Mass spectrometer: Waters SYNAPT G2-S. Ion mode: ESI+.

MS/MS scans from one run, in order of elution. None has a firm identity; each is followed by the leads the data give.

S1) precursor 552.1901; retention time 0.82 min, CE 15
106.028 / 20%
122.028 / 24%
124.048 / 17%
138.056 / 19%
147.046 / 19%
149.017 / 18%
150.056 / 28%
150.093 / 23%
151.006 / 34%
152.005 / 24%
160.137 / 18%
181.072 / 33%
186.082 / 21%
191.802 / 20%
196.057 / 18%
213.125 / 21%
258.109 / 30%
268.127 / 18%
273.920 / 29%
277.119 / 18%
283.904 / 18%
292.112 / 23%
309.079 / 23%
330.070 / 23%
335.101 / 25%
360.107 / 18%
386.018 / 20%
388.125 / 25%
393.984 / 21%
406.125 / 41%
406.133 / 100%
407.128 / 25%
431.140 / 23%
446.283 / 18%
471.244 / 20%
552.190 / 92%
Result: Losses from the precursor: C6H10O4 to 406.133. By mass alone: 138.056 C7H8NO2+. No formula scored well. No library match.

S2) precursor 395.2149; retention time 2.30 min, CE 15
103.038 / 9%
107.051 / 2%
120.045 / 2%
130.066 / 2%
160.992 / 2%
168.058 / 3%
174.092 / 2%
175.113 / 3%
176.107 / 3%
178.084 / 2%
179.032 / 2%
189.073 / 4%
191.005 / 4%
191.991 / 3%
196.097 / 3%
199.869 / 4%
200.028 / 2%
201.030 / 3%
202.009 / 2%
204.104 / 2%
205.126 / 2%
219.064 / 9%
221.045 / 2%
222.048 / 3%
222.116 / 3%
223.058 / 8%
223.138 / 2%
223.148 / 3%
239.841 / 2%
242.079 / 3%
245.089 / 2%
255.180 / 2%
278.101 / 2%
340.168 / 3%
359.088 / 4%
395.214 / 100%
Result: By mass alone: 130.066 C9H8N+, 103.038 C4H7O3+. Commonly read as 130.066 (indole methylene), though other structures fit. No formula scored well. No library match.

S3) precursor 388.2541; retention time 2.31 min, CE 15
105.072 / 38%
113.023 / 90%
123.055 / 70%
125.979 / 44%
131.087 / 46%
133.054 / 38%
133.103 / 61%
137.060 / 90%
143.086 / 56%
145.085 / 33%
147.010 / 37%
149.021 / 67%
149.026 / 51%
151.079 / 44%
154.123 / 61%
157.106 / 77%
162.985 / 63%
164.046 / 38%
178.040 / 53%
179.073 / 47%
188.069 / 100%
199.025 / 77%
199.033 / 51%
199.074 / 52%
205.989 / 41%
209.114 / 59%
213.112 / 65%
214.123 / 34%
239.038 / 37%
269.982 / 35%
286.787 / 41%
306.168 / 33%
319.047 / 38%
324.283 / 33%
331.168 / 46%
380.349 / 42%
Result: Best ion formula, uncertain: C16H38NO9+. This scan alone may not settle the call. Much of the strong signal is not assigned to this ion.
